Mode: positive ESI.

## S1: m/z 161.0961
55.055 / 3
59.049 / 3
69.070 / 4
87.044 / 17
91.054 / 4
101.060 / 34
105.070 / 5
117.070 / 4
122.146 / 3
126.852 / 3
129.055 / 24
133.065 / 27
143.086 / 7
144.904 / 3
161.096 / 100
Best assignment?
Composition C11H13O+; not identified further. Eluted at 34.7 min.

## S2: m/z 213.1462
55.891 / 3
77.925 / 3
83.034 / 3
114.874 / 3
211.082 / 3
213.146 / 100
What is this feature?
Composition C10H22NaO3+; not identified further. Another ion of the same compound would help confirm this. Eluted at 33.3 min.

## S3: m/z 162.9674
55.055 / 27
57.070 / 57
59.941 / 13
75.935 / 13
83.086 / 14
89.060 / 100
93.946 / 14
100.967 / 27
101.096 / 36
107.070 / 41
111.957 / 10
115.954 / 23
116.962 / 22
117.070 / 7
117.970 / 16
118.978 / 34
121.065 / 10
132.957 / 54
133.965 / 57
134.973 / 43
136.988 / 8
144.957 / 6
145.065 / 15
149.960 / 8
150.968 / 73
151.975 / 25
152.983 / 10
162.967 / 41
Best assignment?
Losses from the precursor: CO to 134.973, CH2O to 132.957, CO2 to 118.978, CH2O2 to 116.962. Formula: undetermined. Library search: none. Eluted at 34.7 min.

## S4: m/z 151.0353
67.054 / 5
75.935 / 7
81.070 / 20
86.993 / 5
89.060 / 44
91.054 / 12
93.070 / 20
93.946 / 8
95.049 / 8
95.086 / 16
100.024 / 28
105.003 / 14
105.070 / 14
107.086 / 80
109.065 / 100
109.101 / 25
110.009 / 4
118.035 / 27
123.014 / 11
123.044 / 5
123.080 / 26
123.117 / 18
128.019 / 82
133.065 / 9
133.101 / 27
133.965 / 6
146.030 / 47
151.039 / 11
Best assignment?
By mass alone: 95.049 C6H7O+, 67.054 C5H7+. Formula: undetermined. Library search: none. Eluted at 34.7 min.

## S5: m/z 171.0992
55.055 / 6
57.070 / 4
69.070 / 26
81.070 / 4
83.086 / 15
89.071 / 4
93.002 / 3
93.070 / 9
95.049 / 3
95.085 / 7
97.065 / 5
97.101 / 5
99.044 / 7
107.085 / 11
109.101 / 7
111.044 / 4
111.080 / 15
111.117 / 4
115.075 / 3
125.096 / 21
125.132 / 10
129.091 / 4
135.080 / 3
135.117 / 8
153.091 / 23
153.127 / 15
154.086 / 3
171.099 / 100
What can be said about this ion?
By mass alone: 129.091 C7H13O2+, 115.075 C6H11O2+, 111.044 C6H7O2+, 99.044 C5H7O2+, 97.065 C6H9O+, 95.049 C6H7O+, 57.070 C4H9+. Formula: undetermined. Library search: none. Eluted at 34.6 min.

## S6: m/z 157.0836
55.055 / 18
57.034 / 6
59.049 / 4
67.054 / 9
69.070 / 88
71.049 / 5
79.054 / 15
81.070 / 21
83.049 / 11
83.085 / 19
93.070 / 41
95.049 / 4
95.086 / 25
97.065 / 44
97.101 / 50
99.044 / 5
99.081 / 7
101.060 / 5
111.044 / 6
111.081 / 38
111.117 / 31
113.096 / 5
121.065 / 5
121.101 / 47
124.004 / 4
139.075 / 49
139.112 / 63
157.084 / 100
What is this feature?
C6H14NaO3+; most likely C6H14O3 as [M+Na]+. No structure assigned. Eluted at 34.6 min.

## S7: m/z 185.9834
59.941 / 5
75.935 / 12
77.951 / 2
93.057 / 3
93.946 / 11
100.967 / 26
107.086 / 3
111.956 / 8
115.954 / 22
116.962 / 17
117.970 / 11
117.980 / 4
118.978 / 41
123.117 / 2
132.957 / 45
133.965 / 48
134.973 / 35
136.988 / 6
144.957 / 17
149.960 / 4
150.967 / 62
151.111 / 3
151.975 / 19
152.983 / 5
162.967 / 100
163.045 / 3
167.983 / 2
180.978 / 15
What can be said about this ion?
Reads as inorganic or metal-containing ion. Estimated probability 0.80. Eluted at 34.7 min.

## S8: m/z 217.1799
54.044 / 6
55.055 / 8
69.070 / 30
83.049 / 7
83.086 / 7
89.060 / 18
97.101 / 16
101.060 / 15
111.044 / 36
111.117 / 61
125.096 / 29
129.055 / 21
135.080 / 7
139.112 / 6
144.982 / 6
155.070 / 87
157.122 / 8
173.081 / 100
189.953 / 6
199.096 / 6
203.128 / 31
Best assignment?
C12H25O3+; most likely C12H24O3 as [M+H]+. No structure assigned. Eluted at 34.6 min.

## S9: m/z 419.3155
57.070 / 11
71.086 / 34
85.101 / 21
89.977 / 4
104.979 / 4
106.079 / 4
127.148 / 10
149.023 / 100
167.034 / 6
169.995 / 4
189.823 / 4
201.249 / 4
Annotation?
Ranked ion formulas (unconfirmed): C26H43O4+ (score 0.89, explains 71%). If C26H43O4+: fragment formulas: 167.034 C8H7O4+, 149.023 C8H5O3+, 127.148 C9H19+, 85.101 C6H13+, 71.086 C5H11+, 57.070 C4H9+. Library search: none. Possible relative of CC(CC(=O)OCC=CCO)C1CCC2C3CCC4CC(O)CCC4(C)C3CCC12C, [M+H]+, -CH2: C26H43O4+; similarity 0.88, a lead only. Eluted at 34.2 min.

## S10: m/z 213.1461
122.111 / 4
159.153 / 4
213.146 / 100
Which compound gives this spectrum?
Composition C10H22NaO3+; not identified further. Another ion of the same compound would help confirm this. Eluted at 33.7 min.

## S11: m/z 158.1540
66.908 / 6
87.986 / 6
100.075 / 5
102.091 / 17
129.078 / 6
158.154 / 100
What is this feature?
C9H20NO+; most likely C9H19NO as [M+H]+. No structure assigned. Estimated probability 0.89. Eluted at 33.8 min.
Assigned peaks: 100.075: C5H10NO+ (C4H10 lost); 102.091: C5H12NO+ (C4H8 lost); 158.154: C9H20NO+ precursor

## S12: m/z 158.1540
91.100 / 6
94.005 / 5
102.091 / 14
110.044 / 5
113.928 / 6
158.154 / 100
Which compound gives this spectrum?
C9H20NO+; most likely C9H19NO as [M+H]+. No structure assigned. Eluted at 33.4 min.

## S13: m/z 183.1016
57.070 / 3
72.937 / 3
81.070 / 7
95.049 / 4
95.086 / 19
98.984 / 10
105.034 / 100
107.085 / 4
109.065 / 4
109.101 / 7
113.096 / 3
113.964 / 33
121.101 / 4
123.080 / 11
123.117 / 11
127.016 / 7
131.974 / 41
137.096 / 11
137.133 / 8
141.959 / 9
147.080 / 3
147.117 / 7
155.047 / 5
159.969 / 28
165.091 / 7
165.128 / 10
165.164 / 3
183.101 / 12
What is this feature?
C10H15O3+; most likely C10H14O3 as [M+H]+. No structure assigned. Estimated probability 0.80. Eluted at 34.7 min.
Assigned peaks: 81.070: C6H9+ (C4H6O3 lost); 95.049: C6H7O+ (C4H8O2 lost); 95.086: C7H11+ (C3H4O3 lost); 105.034: C7H5O+ (C3H10O2 lost); 107.085: C8H11+ (C2H4O3 lost); 109.101: C8H13+ (C2H2O3 lost); 123.080: C8H11O+ (C2H4O2 lost); 137.096: C9H13O+ (CH2O2 lost); 165.091: C10H13O2+ (H2O lost); 183.101: C10H15O3+ precursor

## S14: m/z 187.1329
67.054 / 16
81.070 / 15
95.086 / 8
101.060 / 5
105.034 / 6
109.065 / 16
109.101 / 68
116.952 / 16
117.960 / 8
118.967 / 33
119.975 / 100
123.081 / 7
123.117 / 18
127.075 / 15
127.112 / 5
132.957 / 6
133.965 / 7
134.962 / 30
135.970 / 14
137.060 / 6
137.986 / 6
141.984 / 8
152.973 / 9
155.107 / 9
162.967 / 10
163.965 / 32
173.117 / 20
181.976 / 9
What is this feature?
Ion formula probably C10H19O3+. Some main peaks are unassigned, so the spectrum may be mixed. Eluted at 34.7 min.

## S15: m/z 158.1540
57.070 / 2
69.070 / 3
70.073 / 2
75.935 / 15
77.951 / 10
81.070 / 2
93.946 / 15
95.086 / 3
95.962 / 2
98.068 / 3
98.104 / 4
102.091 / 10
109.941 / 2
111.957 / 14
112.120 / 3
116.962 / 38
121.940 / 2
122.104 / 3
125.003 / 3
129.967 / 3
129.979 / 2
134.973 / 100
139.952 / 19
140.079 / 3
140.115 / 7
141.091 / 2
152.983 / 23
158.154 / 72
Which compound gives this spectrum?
Composition C9H20NO+; not identified further. This scan alone may not settle the call. Some main peaks are unassigned, so the spectrum may be mixed. Eluted at 34.7 min.

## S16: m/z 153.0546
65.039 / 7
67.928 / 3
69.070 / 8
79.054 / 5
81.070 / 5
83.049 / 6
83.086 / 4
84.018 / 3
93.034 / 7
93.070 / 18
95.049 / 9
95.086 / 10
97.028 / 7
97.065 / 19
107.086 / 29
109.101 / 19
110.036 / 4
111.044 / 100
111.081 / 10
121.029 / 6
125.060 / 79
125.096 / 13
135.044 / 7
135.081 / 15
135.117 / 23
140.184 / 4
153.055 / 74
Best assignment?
C8H9O3+; most likely C8H8O3 as [M+H]+. No structure assigned. Estimated probability 0.73. Eluted at 34.6 min.
Assigned peaks: 65.039: C5H5+ (C3H4O3 lost); 69.070: C5H9+ (C3O3 lost); 79.054: C6H7+ (C2H2O3 lost); 81.070: C6H9+ (C2O3 lost); 83.049: C5H7O+ (C3H2O2 lost); 93.034: C6H5O+ (C2H4O2 lost); 95.049: C6H7O+ (C2H2O2 lost); 97.028: C5H5O2+ (C3H4O lost); 97.065: C6H9O+ (C2O2 lost); 111.044: C6H7O2+ (C2H2O lost); 121.029: C7H5O2+ (CH4O lost); 125.060: C7H9O2+ (CO lost); 135.044: C8H7O2+ (H2O lost); 153.055: C8H9O3+ precursor

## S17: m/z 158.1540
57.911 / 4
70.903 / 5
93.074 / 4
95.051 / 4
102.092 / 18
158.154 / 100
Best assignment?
C9H20NO+; most likely C9H19NO as [M+H]+. No structure assigned. Estimated probability 0.90. Eluted at 34.2 min.
Assigned peaks: 102.092: C5H12NO+ (C4H8 lost); 158.154: C9H20NO+ precursor

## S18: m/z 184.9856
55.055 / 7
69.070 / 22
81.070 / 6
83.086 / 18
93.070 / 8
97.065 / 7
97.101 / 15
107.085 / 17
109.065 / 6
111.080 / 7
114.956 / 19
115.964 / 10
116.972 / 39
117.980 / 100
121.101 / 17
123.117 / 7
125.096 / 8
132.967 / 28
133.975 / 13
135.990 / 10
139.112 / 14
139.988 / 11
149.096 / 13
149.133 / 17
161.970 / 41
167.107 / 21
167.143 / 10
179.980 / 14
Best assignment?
Reads as inorganic or metal-containing ion. This scan alone may not settle the call. Estimated probability 0.78. Eluted at 34.7 min.

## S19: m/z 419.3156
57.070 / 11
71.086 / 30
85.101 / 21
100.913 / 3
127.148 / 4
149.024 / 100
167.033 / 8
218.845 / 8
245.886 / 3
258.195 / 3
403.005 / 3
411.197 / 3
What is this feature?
Ranked ion formulas (unconfirmed): C26H43O4+ (score 0.81, explains 64%). Top candidate: [M+H]+ of C26H42O4. If C26H43O4+: main product ions: 167.033 C8H7O4+, 149.024 C8H5O3+, 127.148 C9H19+, 85.101 C6H13+, 71.086 C5H11+, 57.070 C4H9+. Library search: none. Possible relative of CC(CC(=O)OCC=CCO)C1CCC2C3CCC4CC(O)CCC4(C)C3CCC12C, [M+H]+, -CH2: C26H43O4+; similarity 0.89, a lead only. Eluted at 33.8 min.

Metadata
Source given for the study: environmental samples
Method: laboratory 24
Extract: PPL solid-phase extraction
Material: algae extract 45% in marine DOM
Project: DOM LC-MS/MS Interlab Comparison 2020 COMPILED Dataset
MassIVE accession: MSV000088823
